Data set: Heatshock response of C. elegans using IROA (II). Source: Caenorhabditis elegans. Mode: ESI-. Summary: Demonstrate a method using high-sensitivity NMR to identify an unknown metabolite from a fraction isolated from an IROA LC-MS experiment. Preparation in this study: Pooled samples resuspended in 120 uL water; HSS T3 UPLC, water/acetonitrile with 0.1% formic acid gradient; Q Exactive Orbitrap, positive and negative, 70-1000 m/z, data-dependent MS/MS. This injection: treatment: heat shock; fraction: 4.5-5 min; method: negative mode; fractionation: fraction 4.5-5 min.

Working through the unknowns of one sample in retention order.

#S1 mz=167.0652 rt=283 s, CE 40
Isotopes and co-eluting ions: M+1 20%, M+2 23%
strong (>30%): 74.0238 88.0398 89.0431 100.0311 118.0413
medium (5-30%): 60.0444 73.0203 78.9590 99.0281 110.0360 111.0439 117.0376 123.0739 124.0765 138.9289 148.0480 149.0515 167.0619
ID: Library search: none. No formula scored well.

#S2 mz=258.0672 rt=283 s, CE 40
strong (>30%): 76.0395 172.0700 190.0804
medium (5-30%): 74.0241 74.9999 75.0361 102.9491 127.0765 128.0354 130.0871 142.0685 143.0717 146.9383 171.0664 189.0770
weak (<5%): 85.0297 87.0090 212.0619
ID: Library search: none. No formula scored well.

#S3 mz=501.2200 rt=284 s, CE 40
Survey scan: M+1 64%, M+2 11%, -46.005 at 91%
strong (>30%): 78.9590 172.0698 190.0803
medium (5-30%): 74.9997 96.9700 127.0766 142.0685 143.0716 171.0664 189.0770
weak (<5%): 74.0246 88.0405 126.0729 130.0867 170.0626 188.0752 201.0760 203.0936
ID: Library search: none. No formula scored well.

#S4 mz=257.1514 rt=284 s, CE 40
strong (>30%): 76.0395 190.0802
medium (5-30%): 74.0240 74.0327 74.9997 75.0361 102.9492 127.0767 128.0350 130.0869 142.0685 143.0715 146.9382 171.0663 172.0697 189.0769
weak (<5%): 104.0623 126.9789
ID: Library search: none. No formula scored well. The spectrum may be mixed.

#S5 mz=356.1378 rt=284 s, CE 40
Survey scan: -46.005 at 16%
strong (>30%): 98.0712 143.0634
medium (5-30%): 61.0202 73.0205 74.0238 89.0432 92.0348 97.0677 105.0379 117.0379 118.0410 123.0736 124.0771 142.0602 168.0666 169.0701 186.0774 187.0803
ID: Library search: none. No formula scored well.

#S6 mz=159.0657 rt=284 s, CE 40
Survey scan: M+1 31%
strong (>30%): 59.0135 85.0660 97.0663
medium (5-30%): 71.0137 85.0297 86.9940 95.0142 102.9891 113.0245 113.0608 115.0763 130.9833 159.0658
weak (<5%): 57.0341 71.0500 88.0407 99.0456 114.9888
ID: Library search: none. No formula scored well. Neutral losses: C2H2O3 to 85.0660.

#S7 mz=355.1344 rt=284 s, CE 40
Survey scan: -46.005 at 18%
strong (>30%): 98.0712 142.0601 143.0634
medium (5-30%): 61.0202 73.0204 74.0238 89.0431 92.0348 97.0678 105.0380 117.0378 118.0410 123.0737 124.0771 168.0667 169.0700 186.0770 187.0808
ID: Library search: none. No formula scored well.

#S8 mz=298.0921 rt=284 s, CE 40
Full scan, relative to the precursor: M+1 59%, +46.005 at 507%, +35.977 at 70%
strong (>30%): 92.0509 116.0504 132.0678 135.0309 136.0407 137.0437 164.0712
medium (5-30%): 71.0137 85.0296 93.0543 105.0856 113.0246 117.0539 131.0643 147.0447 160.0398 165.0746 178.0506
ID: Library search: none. No formula scored well. Neutral losses: C6H10O5 to 136.0407.
